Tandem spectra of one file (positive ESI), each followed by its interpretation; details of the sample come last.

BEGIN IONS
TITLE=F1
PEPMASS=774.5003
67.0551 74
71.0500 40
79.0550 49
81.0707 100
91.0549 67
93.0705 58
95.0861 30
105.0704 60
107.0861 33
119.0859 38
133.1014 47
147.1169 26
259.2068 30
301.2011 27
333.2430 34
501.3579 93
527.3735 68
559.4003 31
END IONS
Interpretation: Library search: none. No formula scored well. By mass alone: 147.1169 C11H15+, 133.1014 C10H13+, 119.0859 C9H11+, 107.0861 C8H11+, 105.0704 C8H9+, 95.0861 C7H11+, 93.0705 C7H9+, 91.0549 C7H7+, 79.0550 C6H7+. Often a marker: 91.0549 (benzyl or tropylium); isomers are possible. Collision energy 27.5.

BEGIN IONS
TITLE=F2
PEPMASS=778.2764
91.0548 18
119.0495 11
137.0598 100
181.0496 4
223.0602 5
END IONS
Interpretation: Tentatively COC(=O)C1=COC(OC2OC(CO)C(O)C(OC3OC(CO)C(O)C(O)C3O)C2O)C(=CCOC(C)=O)C1CC(=O)OCCc1ccc(O)c(O)c1 or a related isomer (C33H44O20, [M+NH4]+). Estimated probability 0.51. Collision energy 27.5.
Candidates for C33H44O20 [M+NH4]+, with the chance of each: COC(=O)C1=COC(OC2OC(CO)C(O)C(OC3OC(CO)C(O)C(O)C3O)C2O)C(=CCOC(C)=O)C1CC(=O)OCCc1ccc(O)c(O)c1, p=0.35 | COC(=O)C1=COC(OC2OC(COC3OC(CO)C(O)C(O)C3O)C(O)C(O)C2O)C(=CCOC(C)=O)C1CC(=O)OCCc1ccc(O)c(O)c1 (in silico), p=0.04 | none of these, p=0.61
Assigned peaks: m/z 223.0602 C11H11O5+ | m/z 181.0496 C9H9O4+ | m/z 137.0598 C8H9O2+ | m/z 119.0495 C8H7O+ | m/z 91.0548 C7H7+

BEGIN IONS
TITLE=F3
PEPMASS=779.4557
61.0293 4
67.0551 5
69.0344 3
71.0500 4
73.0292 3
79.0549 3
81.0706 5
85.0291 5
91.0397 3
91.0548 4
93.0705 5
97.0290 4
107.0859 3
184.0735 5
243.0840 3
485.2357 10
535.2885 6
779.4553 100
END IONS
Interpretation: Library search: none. No formula scored well. By mass alone: 107.0859 C8H11+, 97.0290 C5H5O2+, 93.0705 C7H9+, 91.0548 C7H7+, 91.0397 C3H7O3+, 85.0291 C4H5O2+, 81.0706 C6H9+, 79.0549 C6H7+. Often a marker: 91.0548 (benzyl or tropylium); isomers are possible. Collision energy 27.5.

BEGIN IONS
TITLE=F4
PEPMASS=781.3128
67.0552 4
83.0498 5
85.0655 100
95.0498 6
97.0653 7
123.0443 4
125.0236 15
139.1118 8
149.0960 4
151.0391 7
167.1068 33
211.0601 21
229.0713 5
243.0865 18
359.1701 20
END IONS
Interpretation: Tentative composition C34H53O20+. Estimated probability 0.59. Collision energy 27.5.
Assigned peaks: m/z 359.1701 C17H27O8+ | m/z 243.0865 C11H15O6+ | m/z 229.0713 C10H13O6+ | m/z 211.0601 C10H11O5+ | m/z 167.1068 C10H15O2+ | m/z 151.0391 C8H7O3+ | m/z 149.0960 C10H13O+ | m/z 139.1118 C9H15O+ | m/z 125.0236 C6H5O3+ | m/z 123.0443 C7H7O2+ | m/z 97.0653 C6H9O+ | m/z 95.0498 C6H7O+ | m/z 85.0655 C5H9O+ | m/z 83.0498 C5H7O+ | m/z 67.0552 C5H7+

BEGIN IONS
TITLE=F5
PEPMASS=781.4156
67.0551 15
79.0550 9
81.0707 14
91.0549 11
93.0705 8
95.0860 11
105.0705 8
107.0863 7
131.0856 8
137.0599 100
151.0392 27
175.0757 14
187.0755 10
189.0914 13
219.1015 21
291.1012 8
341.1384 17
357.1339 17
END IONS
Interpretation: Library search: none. No formula scored well. By mass alone: 131.0856 C10H11+, 107.0863 C8H11+, 105.0705 C8H9+, 95.0860 C7H11+, 93.0705 C7H9+, 91.0549 C7H7+, 79.0550 C6H7+. Collision energy 27.5.

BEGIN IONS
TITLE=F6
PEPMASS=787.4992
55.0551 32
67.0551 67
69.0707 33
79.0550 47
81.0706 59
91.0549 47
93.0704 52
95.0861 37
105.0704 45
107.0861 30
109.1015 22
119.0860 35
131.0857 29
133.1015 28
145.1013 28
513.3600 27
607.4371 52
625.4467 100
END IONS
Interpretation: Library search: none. No formula scored well. Precursor loses C6H10O5 to 625.4467, C6H12O6 to 607.4371. By mass alone: 145.1013 C11H13+, 133.1015 C10H13+, 131.0857 C10H11+, 119.0860 C9H11+, 109.1015 C8H13+, 107.0861 C8H11+, 105.0704 C8H9+, 95.0861 C7H11+, 93.0704 C7H9+, 91.0549 C7H7+, 81.0706 C6H9+. Often a marker: 91.0549 (benzyl or tropylium); isomers are possible. Collision energy 27.5.

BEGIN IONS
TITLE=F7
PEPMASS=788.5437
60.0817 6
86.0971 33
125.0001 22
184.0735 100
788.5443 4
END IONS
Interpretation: Likely the lipid PS 36:2 (C42H78NO10P, [M+H]+). Estimated probability 0.83. Collision energy 27.5.
Assigned peaks: m/z 788.5443 C42H79NO10P+ precursor | m/z 184.0735 C5H15NO4P+ | m/z 125.0001 C2H6O4P+ | m/z 86.0971 C5H12N+ | m/z 60.0817 C3H10N+

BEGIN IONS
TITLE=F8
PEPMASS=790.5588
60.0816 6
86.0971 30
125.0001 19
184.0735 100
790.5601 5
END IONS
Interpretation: A weak lead: PC 34:2;O2, C42H80NO10P, [M+H]+. Estimated probability 0.64. Collision energy 27.5.
Assigned peaks: m/z 790.5601 C42H81NO10P+ precursor | m/z 184.0735 C5H15NO4P+ | m/z 125.0001 C2H6O4P+ | m/z 86.0971 C5H12N+ | m/z 60.0816 C3H10N+

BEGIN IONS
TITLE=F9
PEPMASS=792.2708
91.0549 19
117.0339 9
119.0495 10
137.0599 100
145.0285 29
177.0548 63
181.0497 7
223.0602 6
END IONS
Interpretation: Ion C37H46NO18+, likely [M+NH4]+ of C37H42O18; structure open. Estimated probability 0.83. Collision energy 27.5.
Assigned peaks: m/z 223.0602 C11H11O5+ | m/z 181.0497 C9H9O4+ | m/z 177.0548 C10H9O3+ | m/z 145.0285 C9H5O2+ | m/z 137.0599 C8H9O2+ | m/z 119.0495 C8H7O+ | m/z 117.0339 C8H5O+ | m/z 91.0549 C7H7+

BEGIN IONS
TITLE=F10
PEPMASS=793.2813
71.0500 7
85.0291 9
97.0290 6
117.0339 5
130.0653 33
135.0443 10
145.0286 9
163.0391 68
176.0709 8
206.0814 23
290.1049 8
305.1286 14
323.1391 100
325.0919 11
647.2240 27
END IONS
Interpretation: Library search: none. No formula scored well. Precursor loses C6H10O4 to 647.2240. By mass alone: 130.0653 C9H8N+, 97.0290 C5H5O2+, 85.0291 C4H5O2+. Often a marker: 130.0653 (indole methylene); isomers are possible. Collision energy 27.5.

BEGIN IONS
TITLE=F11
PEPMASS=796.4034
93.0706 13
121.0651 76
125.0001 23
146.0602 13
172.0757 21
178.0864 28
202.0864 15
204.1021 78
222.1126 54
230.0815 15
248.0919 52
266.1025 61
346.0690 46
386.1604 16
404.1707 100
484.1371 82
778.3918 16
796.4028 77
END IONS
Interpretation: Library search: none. No formula scored well. By mass alone: 121.0651 C8H9O+, 93.0706 C7H9+. Collision energy 27.5.

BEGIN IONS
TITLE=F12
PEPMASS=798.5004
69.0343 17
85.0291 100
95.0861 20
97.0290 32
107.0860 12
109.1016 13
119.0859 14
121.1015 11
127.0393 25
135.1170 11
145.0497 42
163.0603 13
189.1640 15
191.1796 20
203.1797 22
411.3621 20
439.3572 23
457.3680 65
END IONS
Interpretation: Tentatively CC1(C)CCC2(C(=O)O)CCC3(C)C(=CCC4C5(C)CCC(OC6OC(COC7OC(CO)C(O)C(O)C7O)C(O)C(O)C6O)C(C)(C)C5CCC43C)C2C1 or a related isomer (C42H68O13, [M+NH4]+). Estimated probability 0.51. Collision energy 27.5.
Candidates for C42H68O13 [M+NH4]+, with the chance of each: CC1(C)CCC2(C(=O)O)CCC3(C)C(=CCC4C5(C)CCC(OC6OC(CO)C(OC7OC(CO)C(O)C(O)C7O)C(O)C6O)C(C)(C)C5CCC43C)C2C1, p=0.05 | Acutoside a, CC1(C)CCC2(C(=O)O)CCC3(C)C(=CCC4C5(C)CCC(OC6OC(CO)C(O)C(O)C6OC6OC(CO)C(O)C(O)C6O)C(C)(C)C5CCC43C)C2C1, p=0.05 | CC1(C)CCC2(C(=O)OC3OC(COC4OC(CO)C(O)C(O)C4O)C(O)C(O)C3O)CCC3(C)C(=CCC4C5(C)CCC(O)C(C)(C)C5CCC43C)C2C1, p=0.05 | CC1(C)CCC2(C(=O)O)CCC3(C)C(=CCC4C5(C)CCC(OC6OC(COC7OC(CO)C(O)C(O)C7O)C(O)C(O)C6O)C(C)(C)C5CCC43C)C2C1, p=0.03 | none of these, p=0.82
Assigned peaks: m/z 457.3680 C30H49O3+ | m/z 439.3572 C30H47O2+ | m/z 411.3621 C29H47O+ | m/z 203.1797 C15H23+ | m/z 191.1796 C14H23+ | m/z 189.1640 C14H21+ | m/z 163.0603 C6H11O5+ | m/z 145.0497 C6H9O4+ | m/z 135.1170 C10H15+ | m/z 127.0393 C6H7O3+ | m/z 121.1015 C9H13+ | m/z 119.0859 C9H11+ | m/z 109.1016 C8H13+ | m/z 107.0860 C8H11+ | m/z 97.0290 C5H5O2+ | m/z 95.0861 C7H11+ | m/z 85.0291 C4H5O2+ | m/z 69.0343 C4H5O+

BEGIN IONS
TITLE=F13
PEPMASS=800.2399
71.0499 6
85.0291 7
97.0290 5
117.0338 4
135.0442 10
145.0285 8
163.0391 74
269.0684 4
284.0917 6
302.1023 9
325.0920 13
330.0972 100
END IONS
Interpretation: Tentative composition C38H42NO18+. Estimated probability 0.81. Collision energy 27.5.
Assigned peaks: m/z 330.0972 C17H16NO6+ | m/z 325.0920 C15H17O8+ | m/z 302.1023 C16H16NO5+ | m/z 284.0917 C16H14NO4+ | m/z 163.0391 C9H7O3+ | m/z 145.0285 C9H5O2+ | m/z 135.0442 C8H7O2+ | m/z 117.0338 C8H5O+ | m/z 97.0290 C5H5O2+ | m/z 85.0291 C4H5O2+ | m/z 71.0499 C4H7O+

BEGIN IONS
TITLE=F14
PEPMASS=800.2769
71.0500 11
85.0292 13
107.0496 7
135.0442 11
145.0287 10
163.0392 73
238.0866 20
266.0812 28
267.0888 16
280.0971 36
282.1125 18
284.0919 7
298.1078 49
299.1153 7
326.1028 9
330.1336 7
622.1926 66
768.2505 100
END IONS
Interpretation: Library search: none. No formula scored well. Precursor loses CH4O to 768.2505. By mass alone: 107.0496 C7H7O+, 85.0292 C4H5O2+. Collision energy 27.5.

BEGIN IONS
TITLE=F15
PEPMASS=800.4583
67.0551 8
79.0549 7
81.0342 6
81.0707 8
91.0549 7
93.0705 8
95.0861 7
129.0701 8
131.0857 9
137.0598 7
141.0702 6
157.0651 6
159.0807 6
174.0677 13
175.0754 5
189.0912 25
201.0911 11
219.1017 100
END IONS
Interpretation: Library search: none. No formula scored well. By mass alone: 141.0702 C11H9+, 131.0857 C10H11+, 129.0701 C10H9+, 95.0861 C7H11+, 93.0705 C7H9+, 91.0549 C7H7+, 81.0342 C5H5O+, 79.0549 C6H7+. Collision energy 27.5.

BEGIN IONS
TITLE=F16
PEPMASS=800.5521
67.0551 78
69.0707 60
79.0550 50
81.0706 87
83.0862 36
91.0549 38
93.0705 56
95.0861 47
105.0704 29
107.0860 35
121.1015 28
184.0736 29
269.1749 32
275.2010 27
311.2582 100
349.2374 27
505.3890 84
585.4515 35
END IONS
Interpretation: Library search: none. No formula scored well. By mass alone: 121.1015 C9H13+, 107.0860 C8H11+, 105.0704 C8H9+, 95.0861 C7H11+, 93.0705 C7H9+, 91.0549 C7H7+, 83.0862 C6H11+, 81.0706 C6H9+, 79.0550 C6H7+. Often a marker: 91.0549 (benzyl or tropylium); isomers are possible. Collision energy 27.5.

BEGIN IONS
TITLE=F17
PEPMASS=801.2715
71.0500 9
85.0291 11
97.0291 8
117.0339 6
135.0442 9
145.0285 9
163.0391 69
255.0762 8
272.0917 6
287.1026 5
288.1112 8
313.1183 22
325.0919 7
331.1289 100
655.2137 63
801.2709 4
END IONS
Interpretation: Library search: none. No formula scored well. Precursor loses C6H10O4 to 655.2137. By mass alone: 97.0291 C5H5O2+, 85.0291 C4H5O2+. Collision energy 27.5.

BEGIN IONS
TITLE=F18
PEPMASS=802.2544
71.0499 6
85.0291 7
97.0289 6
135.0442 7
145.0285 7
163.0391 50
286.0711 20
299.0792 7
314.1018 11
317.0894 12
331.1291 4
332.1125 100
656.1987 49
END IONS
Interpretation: Tentative composition C38H44NO18+. Estimated probability 0.59. Collision energy 27.5.
Assigned peaks: m/z 656.1987 C32H34NO14+ | m/z 332.1125 C17H18NO6+ | m/z 317.0894 C16H15NO6+• | m/z 286.0711 C15H12NO5+ | m/z 163.0391 C9H7O3+ | m/z 145.0285 C9H5O2+ | m/z 135.0442 C8H7O2+ | m/z 97.0289 C5H5O2+ | m/z 85.0291 C4H5O2+ | m/z 71.0499 C4H7O+

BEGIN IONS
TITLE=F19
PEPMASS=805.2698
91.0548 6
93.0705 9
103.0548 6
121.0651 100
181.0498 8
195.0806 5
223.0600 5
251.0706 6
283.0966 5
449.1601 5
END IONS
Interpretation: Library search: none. No formula scored well. By mass alone: 121.0651 C8H9O+, 103.0548 C8H7+, 93.0705 C7H9+, 91.0548 C7H7+. Collision energy 27.5.

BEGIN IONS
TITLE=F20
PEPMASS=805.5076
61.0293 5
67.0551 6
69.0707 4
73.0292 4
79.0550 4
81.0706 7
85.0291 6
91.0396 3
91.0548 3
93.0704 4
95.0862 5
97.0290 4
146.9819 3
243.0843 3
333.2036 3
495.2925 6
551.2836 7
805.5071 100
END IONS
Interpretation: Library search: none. No formula scored well. By mass alone: 97.0290 C5H5O2+, 95.0862 C7H11+, 93.0704 C7H9+, 91.0548 C7H7+, 91.0396 C3H7O3+, 85.0291 C4H5O2+, 81.0706 C6H9+, 79.0550 C6H7+. Often a marker: 91.0548 (benzyl or tropylium); isomers are possible. Collision energy 27.5.

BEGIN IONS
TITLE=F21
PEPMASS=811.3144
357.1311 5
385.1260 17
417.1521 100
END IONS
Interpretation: Tentative composition C40H52NaO16+. Estimated probability 0.53. Collision energy 27.5.
Assigned peaks: m/z 417.1521 C20H26NaO8+ | m/z 385.1260 C19H22NaO7+ | m/z 357.1311 C18H22NaO6+

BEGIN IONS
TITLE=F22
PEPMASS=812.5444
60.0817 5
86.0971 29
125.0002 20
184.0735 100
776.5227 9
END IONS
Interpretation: Ion C44H79NO10P+, likely [M+H]+ of C44H78NO10P; structure open. Likely class: Glycerophospholipids. Estimated probability 0.72. Collision energy 27.5.
Assigned peaks: m/z 776.5227 C44H75NO8P+ | m/z 184.0735 C5H15NO4P+ | m/z 125.0002 C2H6O4P+ | m/z 86.0971 C5H12N+ | m/z 60.0817 C3H10N+

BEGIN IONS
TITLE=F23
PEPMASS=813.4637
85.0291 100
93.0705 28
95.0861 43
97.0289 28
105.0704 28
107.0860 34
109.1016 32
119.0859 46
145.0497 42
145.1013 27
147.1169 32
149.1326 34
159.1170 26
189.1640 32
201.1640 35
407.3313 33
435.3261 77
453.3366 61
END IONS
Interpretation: Ion C42H69O15+, likely [M+H]+ of C42H68O15; structure open. Estimated probability 0.89. Collision energy 27.5.
Assigned peaks: m/z 453.3366 C30H45O3+ | m/z 435.3261 C30H43O2+ | m/z 407.3313 C29H43O+ | m/z 201.1640 C15H21+ | m/z 189.1640 C14H21+ | m/z 159.1170 C12H15+ | m/z 149.1326 C11H17+ | m/z 147.1169 C11H15+ | m/z 145.1013 C11H13+ | m/z 145.0497 C6H9O4+ | m/z 119.0859 C9H11+ | m/z 109.1016 C8H13+ | m/z 107.0860 C8H11+ | m/z 105.0704 C8H9+ | m/z 97.0289 C5H5O2+ | m/z 95.0861 C7H11+ | m/z 93.0705 C7H9+ | m/z 85.0291 C4H5O2+

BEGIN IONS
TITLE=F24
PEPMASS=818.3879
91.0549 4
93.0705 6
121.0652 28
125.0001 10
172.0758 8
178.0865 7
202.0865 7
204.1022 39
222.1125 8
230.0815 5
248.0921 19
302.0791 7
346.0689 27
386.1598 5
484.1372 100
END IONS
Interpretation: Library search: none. No formula scored well. By mass alone: 121.0652 C8H9O+, 93.0705 C7H9+. Collision energy 27.5.

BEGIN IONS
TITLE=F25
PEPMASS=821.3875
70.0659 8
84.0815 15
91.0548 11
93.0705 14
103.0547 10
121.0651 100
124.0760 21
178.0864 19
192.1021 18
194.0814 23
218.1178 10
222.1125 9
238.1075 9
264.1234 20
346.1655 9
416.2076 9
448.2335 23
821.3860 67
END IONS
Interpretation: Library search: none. No formula scored well. By mass alone: 124.0760 C7H10NO+, 121.0651 C8H9O+, 103.0547 C8H7+, 93.0705 C7H9+, 91.0548 C7H7+, 84.0815 C5H10N+. Often a marker: 84.0815 (lysine or pipecolate immonium); isomers are possible. Collision energy 27.5.

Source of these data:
Study organism: Osmanthus fragrans
Acquired on: Q Exactive
Project: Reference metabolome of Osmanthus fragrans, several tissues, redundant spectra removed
